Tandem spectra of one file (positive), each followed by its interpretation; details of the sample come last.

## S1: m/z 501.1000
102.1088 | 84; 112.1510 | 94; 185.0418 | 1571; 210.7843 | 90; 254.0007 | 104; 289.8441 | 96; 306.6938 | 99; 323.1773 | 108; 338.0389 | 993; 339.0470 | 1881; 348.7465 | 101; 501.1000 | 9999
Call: Tentatively Isorhamnetin-3-O-glucoside, COc1cc(-c2oc3cc(O)cc(O)c3c(=O)c2OC2OC(CO)C(O)C(O)C2O)ccc1O or a related isomer (C22H22O12, [M+Na]+). Class: Flavonoids. RT = 288 s.
Fragment ions: m/z 185.0418 C6H10NaO5+; m/z 339.0470 C16H12NaO7+; m/z 501.1000 precursor
Structure candidates for C22H22O12 [M+Na]+, most likely first: Isorhamnetin-3-O-glucoside, COc1cc(-c2oc3cc(O)cc(O)c3c(=O)c2OC2OC(CO)C(O)C(O)C2O)ccc1O 0.64; Rhamnetin 3-galactoside, COc1cc(O)c2c(=O)c(OC3OC(CO)C(O)C(O)C3O)c(-c3ccc(O)c(O)c3)oc2c1 0.20; something else 0.16

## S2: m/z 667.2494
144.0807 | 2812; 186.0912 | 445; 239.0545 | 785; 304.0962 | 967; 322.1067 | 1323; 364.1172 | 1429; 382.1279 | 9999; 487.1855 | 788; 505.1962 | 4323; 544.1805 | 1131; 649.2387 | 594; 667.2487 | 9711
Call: Best ion formula, uncertain: C34H39N2O12+. RT = 281 s.
Fragment ions: m/z 144.0807 C10H10N+; m/z 186.0912 C12H12NO+; m/z 239.0545 C11H11O6+; m/z 304.0962 C19H14NO3+; m/z 322.1067 C19H16NO4+; m/z 364.1172 C21H18NO5+; m/z 382.1279 C21H20NO6+; m/z 487.1855 C28H27N2O6+; m/z 505.1962 C28H29N2O7+; m/z 544.1805 C27H30NO11+; m/z 649.2387 C34H37N2O11+ (loss of H2O); m/z 667.2487 precursor

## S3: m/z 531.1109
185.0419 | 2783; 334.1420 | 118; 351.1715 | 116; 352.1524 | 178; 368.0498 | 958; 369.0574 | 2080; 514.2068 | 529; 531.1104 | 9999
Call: Likely Syringetin-3-O-glucoside, COc1cc(-c2oc3cc(O)cc(O)c3c(=O)c2OC2OC(CO)C(O)C(O)C2O)cc(OC)c1O or a close isomer (C23H24O13, [M+Na]+). Class: Flavonoids. RT = 286 s.
Fragment ions: m/z 185.0419 C6H10NaO5+; m/z 368.0498 C17H13NaO8+•; m/z 369.0574 C17H14NaO8+; m/z 531.1104 precursor
Structure candidates for C23H24O13 [M+Na]+, most likely first: Syringetin-3-O-glucoside, COc1cc(-c2oc3cc(O)cc(O)c3c(=O)c2OC2OC(CO)C(O)C(O)C2O)cc(OC)c1O 0.07; eupatolitin 3-glucoside, COc1cc2oc(-c3ccc(O)c(O)c3)c(OC3OC(CO)C(O)C(O)C3O)c(=O)c2c(O)c1OC 0.04; something else 0.89

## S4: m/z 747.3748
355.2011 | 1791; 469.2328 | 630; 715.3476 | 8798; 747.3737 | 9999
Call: Best ion formula, uncertain: C44H51N4O7+. RT = 287 s.
Fragment ions: m/z 355.2011 C21H27N2O3+; m/z 469.2328 C26H33N2O6+; m/z 715.3476 C43H47N4O6+ (loss of CH4O); m/z 747.3737 precursor
Structure candidates for C44H50N4O7 [M+H]+, most likely first: CCC12C=CCN3CCC4(C(=C(C(=O)OC)C1)Nc1cc(OC)c(C5C6OC6C6(CC)CC(C(=O)OC)=C7Nc8cc(OC)ccc8C78CCN5C86)cc14)C32 0.13; CCC12C=CC(C34CN5CCC67C(=C(C(=O)OC)CC(CC)(C56)C3O4)Nc3cc(OC)ccc37)N3CCC4(C(=C(C(=O)OC)C1)Nc1cc(OC)ccc14)C32 0.04; COC(=O)C1=C2Nc3ccccc3C23CCN2C(O)C4(CC5CC67CCC(=O)OC6CCN6CCC8(c9cccc(OC)c9N(C4)C58)C67)C4OCCC4(C1)C23 (in silico) 0.03; COC(=O)C1=C2Nc3ccc(O)cc3C23CCN2CC4(CC5CC67CC(=O)CC6CCN6CCC8(c9cccc(OC)c9N(C4)C58O)C67)C4OCCC4(C1)C23 (in silico) 0.03; something else 0.77

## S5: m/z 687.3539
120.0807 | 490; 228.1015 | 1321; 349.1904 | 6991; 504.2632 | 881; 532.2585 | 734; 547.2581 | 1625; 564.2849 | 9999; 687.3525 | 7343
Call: Tentatively CCC12CC(C(=O)OC)=C3Nc4ccccc4C34CCN(C(c3ccc5c(c3)C36CCN7CC=CC8(CCC3(N5)C(C(=O)OC)C8)C76)C3OC31)C42 or a related isomer (C42H46N4O5, [M+H]+). RT = 295 s.
Fragment ions: m/z 120.0807 C8H10N+; m/z 228.1015 C14H14NO2+; m/z 349.1904 C22H25N2O2+; m/z 532.2585 C34H34N3O3+; m/z 547.2581 C35H35N2O4+; m/z 564.2849 C35H38N3O4+; m/z 687.3525 precursor

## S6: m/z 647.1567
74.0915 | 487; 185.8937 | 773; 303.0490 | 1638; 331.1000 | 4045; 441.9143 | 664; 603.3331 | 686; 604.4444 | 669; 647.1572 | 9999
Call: Best ion formula, uncertain: C28H32NaO16+. A better scan would help confirm this. RT = 284 s

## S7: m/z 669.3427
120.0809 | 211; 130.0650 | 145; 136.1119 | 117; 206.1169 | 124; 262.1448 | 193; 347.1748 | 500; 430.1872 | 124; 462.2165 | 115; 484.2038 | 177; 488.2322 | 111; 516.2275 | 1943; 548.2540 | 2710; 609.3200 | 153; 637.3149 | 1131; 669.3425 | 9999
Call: Likely formula C42H44N4O4 ([M+H]+, ion C42H45N4O4+). RT = 290 s.
Fragment ions: m/z 120.0809 C8H10N+; m/z 130.0650 C9H8N+; m/z 136.1119 C9H14N+; m/z 206.1169 C12H16NO2+; m/z 262.1448 C15H20NO3+; m/z 347.1748 C22H23N2O2+; m/z 488.2322 C32H30N3O2+; m/z 516.2275 C33H30N3O3+; m/z 548.2540 C34H34N3O4+; m/z 669.3425 precursor
Structure candidates for C42H44N4O4 [M+H]+, most likely first: CCC12C=CCN3CCC4(C(=C(C(=O)OC)C1)Nc1ccc(C5CC67c8ccccc8NC68C=CC6(C=CCN5C67)CC8C(=O)OC)cc14)C32 (in silico) 0.16; something else 0.84

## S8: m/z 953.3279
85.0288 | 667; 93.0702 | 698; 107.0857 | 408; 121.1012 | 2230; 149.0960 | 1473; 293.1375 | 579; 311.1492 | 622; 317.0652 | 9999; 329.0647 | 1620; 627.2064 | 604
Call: Likely formula C44H56O23 ([M+H]+, ion C44H57O23+). Class: Flavonoids. RT = 290 s.
Fragment ions: m/z 85.0288 C4H5O2+; m/z 93.0702 C7H9+; m/z 107.0857 C8H11+; m/z 121.1012 C9H13+; m/z 149.0960 C10H13O+; m/z 311.1492 C16H23O6+; m/z 317.0652 C16H13O7+; m/z 627.2064 C32H35O13+

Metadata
Organism or sample type: Catharanthus
Instrument: Orbitrap Fusion
This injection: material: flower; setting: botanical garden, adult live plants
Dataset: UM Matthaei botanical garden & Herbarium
Keywords: Plant peptides
MassIVE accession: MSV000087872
